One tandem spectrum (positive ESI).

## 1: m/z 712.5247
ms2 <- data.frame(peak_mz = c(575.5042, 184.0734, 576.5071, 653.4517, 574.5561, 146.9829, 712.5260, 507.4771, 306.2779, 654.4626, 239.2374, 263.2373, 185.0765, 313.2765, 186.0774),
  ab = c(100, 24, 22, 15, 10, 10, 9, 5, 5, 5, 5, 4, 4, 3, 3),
  annotation = c("C37H67O4+ (loss of C3H8NO3P)", NA, NA, "C37H66O7P+ (loss of C3H9N)", "C38H72NO2+ (loss of C2H3O5P)", NA, "C40H75NO7P+ (precursor)", "C33H63O3+", "C20H36NO+", NA, "C16H31O+", NA, NA, NA, NA))
-> Ion formula probably C40H75NO7P+. RT = 498 s

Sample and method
Acquired on: impact
This injection: blank injection
Study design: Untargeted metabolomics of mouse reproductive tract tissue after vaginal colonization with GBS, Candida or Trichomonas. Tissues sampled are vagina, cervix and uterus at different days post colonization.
Run details: method: C18 RP-UHPLC positive maXis Impact
Repository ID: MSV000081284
